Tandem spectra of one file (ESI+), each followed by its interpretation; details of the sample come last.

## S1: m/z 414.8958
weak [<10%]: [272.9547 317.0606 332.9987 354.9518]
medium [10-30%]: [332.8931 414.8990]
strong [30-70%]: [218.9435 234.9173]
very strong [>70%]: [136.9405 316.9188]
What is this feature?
Reads as inorganic or metal-containing ion. tR 29 s.

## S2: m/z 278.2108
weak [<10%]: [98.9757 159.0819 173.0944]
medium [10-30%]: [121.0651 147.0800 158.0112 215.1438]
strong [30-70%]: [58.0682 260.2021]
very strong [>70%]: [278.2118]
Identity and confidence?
[M+H]+ of C17H27NO2; best candidate, uncertain: Venlafaxine, COc1ccc(C(CN(C)C)C2(O)CCCCC2)cc1. Likely class: Phenol ethers. tR 32 s.
Annotated peaks: 278.2118: precursor; 260.2021: C17H26NO+; 215.1438: C15H19O+; 147.0800: C10H11O+; 121.0651: C8H9O+
Possible structures for C17H27NO2 [M+H]+ (probability): 0.63 Venlafaxine, COc1ccc(C(CN(C)C)C2(O)CCCCC2)cc1; 0.09 COc1cccc(C2(O)CCC(C)CC2CN(C)C)c1; 0.28 other

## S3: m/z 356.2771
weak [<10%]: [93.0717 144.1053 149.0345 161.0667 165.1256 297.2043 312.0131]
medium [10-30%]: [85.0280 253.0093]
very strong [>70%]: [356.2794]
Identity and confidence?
Losses from the precursor: C3H9N to 297.2043. By mass alone: 85.0280 C4H5O2+. Formula: undetermined. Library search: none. tR 40 s.

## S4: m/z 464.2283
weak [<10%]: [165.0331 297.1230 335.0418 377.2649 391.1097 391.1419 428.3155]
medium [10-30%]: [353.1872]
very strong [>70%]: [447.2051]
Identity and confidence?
Losses from the precursor: NH3 to 447.2051. Formula candidates: C21H38NO8S+ (score 0.11, explains 68%); C24H35ClN3O4+ (score 0.11, explains 68%). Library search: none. tR 49 s.

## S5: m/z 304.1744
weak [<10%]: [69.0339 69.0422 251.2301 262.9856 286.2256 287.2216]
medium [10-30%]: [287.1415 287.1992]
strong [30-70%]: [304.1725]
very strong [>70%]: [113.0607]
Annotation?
Ion formula probably C14H26NO6+. This spectrum alone may not be enough to confirm it. tR 51 s.
Annotated peaks: 304.1725: precursor; 113.0607: C6H9O2+; 69.0339: C4H5O+
Possible structures for C14H22O6 [M+NH4]+ (probability): 0.33 C=C(C)C(=O)OCCOCCOCCOC(=O)C(=C)C; 0.67 other

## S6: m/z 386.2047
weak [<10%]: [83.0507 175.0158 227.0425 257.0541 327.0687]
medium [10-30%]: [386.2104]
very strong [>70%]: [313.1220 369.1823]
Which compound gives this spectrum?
Ion formula probably C19H33NO5P+. tR 51 s.
Annotated peaks: 386.2104: precursor; 369.1823: C19H30O5P+; 313.1220: C15H22O5P+; 175.0158: C6H8O4P+

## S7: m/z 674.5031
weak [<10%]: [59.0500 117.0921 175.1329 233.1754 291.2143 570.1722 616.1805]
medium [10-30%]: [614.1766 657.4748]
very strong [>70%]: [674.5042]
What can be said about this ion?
[M+NH4]+ of C33H68O12; best candidate, uncertain: PPG (11), CC(O)COC(C)COC(C)COC(C)COC(C)COC(C)COC(C)COC(C)COC(C)COC(C)COC(C)CO. tR 55 s.
Annotated peaks: 674.5042: precursor; 657.4748: C33H69O12+; 233.1754: C12H25O4+; 175.1329: C9H19O3+; 117.0921: C6H13O2+; 59.0500: C3H7O+
Possible structures for C33H68O12 [M+NH4]+ (probability): 0.59 PPG (11), CC(O)COC(C)COC(C)COC(C)COC(C)COC(C)COC(C)COC(C)COC(C)COC(C)COC(C)CO; 0.41 other

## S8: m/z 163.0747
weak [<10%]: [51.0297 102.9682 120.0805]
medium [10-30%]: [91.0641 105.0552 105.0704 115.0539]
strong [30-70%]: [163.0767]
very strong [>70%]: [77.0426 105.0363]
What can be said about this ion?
Ion formula probably C10H11O2+. May be an in-source fragment. Some main peaks are unassigned, so the spectrum may be mixed. tR 61 s.

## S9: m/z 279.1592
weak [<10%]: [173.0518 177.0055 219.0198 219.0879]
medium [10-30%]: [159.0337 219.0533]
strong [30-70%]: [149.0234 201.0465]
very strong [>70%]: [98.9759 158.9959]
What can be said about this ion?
Reads as calcium adduct ion (CaC10H27N2O4+). tR 61 s.

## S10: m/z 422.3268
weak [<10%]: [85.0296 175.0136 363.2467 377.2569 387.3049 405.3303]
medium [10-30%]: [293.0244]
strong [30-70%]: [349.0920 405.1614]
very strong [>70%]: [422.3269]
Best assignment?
By mass alone: 85.0296 C4H5O2+. Formula: undetermined. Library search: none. tR 64 s.

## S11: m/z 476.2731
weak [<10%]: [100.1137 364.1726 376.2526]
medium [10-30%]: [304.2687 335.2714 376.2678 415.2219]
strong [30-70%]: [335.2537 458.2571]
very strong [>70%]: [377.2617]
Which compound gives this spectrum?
Ion formula probably C23H43NO7P+. This scan alone may not settle the call. tR 67 s.

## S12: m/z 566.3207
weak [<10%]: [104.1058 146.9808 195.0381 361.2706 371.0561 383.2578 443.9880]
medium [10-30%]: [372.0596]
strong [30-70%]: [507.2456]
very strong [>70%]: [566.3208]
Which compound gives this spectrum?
Ion C28H50NNaO7P+, likely [M+Na]+ of C28H50NO7P; structure open. Likely class: Glycerophospholipids. tR 75 s.
Annotated peaks: 566.3208: precursor; 507.2456: C25H41NaO7P+; 361.2706: C21H38NaO3+

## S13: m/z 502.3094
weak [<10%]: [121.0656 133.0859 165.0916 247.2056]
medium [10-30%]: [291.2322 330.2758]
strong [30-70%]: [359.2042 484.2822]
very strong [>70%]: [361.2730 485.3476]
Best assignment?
By mass alone: 121.0656 C8H9O+. Formula: undetermined. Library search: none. tR 89 s.

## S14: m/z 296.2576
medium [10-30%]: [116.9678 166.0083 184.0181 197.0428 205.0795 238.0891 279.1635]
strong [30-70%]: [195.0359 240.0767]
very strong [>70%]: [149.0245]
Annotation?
Formula: undetermined. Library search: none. tR 91 s.

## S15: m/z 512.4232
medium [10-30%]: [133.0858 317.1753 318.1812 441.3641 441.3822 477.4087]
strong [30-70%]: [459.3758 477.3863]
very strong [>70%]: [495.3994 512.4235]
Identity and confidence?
Losses from the precursor: NH3 to 495.3994, H2O + NH3 to 477.3863. Formula candidates: C29H58N3O2S+ (score 0.33, explains 62%). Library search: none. tR 92 s.

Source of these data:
Species: Homo sapiens
Treatment: electroconvulsive therapy
Time: baseline before first ECT
Clinical group: treatment-resistant depression
Method: QTOF positive mode
Material: blood plasma
Title: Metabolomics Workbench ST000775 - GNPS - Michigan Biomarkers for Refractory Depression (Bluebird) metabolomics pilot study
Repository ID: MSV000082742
